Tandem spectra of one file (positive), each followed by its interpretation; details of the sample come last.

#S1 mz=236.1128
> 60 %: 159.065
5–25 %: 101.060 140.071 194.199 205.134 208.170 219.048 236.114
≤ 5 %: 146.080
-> [M+NH4]+ of C9H14O6; best candidate, uncertain: triacetin, CC(=O)OCC(COC(C)=O)OC(C)=O. Observed at 18.6 min.
Ranked candidates for C9H14O6 [M+NH4]+: triacetin, CC(=O)OCC(COC(C)=O)OC(C)=O: 0.52; not listed: 0.48

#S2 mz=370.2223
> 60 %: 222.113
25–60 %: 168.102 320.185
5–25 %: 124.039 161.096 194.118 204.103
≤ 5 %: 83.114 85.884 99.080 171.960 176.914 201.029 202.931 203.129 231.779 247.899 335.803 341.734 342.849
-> Ion formula probably C19H32NO6+. Observed at 18.7 min.

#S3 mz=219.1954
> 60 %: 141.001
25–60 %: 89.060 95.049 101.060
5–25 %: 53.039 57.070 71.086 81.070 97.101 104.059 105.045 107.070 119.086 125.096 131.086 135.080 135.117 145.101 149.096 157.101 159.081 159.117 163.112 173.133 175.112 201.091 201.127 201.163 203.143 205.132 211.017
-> Ion C12H27O3+, likely [M+H]+ of C12H26O3; structure open. Observed at 18.7 min.

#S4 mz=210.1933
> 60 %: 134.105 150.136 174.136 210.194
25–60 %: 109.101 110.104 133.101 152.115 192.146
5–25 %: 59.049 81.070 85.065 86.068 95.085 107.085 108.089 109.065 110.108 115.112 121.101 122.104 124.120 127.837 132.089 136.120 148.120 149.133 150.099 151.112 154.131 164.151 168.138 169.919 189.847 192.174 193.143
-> Neutral losses: C2H6O to 164.151, C4H8 to 154.131. Ion formula C14H25O+; adduct and structure open. The selected precursor is its M+1 isotope peak. Observed at 18.7 min.

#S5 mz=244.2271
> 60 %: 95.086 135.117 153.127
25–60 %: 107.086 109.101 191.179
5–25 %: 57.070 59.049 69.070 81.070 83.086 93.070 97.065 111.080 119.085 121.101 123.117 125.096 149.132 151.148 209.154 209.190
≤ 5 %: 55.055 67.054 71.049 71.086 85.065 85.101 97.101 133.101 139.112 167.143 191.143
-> Neutral losses: H2O + NH3 to 209.190. Ion C14H30NO2+, likely [M+NH4]+ of C14H26O2; structure open. Observed at 18.5 min.

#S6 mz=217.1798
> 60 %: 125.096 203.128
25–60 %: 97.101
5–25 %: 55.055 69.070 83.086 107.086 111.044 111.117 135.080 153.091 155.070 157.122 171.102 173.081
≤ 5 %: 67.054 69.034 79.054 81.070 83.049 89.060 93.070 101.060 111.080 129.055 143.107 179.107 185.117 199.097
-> Ion C12H25O3+, likely [M+H]+ of C12H24O3; structure open. Much of the strong signal is not assigned to this ion. Observed at 18.6 min.

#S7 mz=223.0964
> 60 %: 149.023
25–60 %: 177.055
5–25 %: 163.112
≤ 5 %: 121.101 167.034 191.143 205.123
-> Neutral losses: C2H6O to 177.055. [M+H]+ of C12H14O4; a weak lead is Diethyl phthalate, CCOC(=O)c1ccccc1C(=O)OCC or something close to it. Observed at 18.6 min.
Ranked candidates for C12H14O4 [M+H]+: Diethyl phthalate, CCOC(=O)c1ccccc1C(=O)OCC: 0.23; not listed: 0.77

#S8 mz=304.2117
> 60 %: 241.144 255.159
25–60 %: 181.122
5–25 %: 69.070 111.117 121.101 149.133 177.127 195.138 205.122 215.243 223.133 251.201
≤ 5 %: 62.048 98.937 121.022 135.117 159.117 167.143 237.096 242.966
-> Ion C15H30NO5+, likely [M+NH4]+ of C15H26O5; structure open. Observed at 18.8 min.

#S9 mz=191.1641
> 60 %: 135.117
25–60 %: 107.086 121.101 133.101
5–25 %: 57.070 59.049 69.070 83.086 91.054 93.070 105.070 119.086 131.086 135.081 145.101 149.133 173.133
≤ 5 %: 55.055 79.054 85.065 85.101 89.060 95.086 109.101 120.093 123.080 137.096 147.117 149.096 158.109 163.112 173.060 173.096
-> Ion C10H23O3+, likely [M+H]+ of C10H22O3; structure open. Observed at 18.7 min.

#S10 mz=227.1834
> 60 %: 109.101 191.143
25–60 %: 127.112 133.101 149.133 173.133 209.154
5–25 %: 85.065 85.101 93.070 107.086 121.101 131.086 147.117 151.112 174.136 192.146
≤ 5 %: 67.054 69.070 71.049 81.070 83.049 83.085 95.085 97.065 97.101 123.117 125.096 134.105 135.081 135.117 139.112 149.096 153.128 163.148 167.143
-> Ion C13H24NO2+, likely [M+NH4]+ of C13H20O2; structure open. The selected precursor is its M+1 isotope peak. Observed at 18.6 min.

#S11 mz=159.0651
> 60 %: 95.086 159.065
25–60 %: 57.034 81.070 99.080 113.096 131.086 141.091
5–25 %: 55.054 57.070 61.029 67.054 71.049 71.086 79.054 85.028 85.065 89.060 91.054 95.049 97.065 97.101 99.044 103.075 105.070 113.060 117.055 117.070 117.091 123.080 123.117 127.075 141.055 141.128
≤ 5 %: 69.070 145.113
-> Neutral losses: C2H2O to 117.055, CH2O2 to 113.060, C2H4O2 to 99.044. Ion C7H11O4+, likely [M+H]+ of C7H10O4; structure open. Observed at 18.8 min.

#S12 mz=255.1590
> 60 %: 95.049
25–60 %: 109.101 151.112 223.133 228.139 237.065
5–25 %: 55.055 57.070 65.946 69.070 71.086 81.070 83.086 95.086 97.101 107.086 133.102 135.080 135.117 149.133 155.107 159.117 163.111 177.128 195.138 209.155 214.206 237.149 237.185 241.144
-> Neutral losses: H2O to 237.149, CH4O to 223.133, C6H10O4 to 109.101. Ion C14H23O4+, likely [M+H]+ of C14H22O4; structure open. Observed at 18.5 min.

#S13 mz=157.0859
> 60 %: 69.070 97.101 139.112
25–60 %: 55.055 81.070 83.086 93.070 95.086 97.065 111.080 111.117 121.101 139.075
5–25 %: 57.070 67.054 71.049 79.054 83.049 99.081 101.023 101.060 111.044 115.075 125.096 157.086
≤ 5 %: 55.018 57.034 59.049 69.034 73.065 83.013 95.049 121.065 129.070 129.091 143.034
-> Neutral losses: H2O to 139.075, CH2O2 to 111.080, C2H4O2 to 97.065, CH2O2 + H2O to 93.070. Ion C8H13O3+, likely [M+H]+ of C8H12O3; structure open. Observed at 18.6 min.

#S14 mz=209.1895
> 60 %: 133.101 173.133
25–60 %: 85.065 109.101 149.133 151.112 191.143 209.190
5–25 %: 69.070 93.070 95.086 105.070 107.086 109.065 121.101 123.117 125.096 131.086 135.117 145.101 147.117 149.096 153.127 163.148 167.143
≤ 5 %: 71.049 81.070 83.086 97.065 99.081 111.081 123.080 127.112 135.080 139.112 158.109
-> Neutral losses: C4H8 to 153.127. Ion C14H25O+, likely [M+H]+ of C14H24O; structure open. Observed at 18.6 min.

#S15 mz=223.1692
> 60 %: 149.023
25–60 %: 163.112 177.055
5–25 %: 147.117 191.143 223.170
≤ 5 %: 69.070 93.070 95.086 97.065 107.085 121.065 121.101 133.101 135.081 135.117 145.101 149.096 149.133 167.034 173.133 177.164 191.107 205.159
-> Neutral losses: CH4O to 191.143. Ion formula C14H23O2+; adduct and structure open. Much of the strong signal is not assigned to this ion. Observed at 18.5 min.

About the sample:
Listed for the study as a whole: Synechococcus, environmental samples
Acquired on: Q Exactive HF
Preparation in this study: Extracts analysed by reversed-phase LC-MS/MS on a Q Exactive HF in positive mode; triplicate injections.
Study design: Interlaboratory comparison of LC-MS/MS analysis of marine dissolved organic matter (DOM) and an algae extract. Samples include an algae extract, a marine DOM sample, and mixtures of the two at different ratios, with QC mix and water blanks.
Sample metadata: method: positive mode LC-MS/MS, Q Exactive HF; material: algae extract
Dataset: DOM Interlab-LCMS 2021 - Lab24
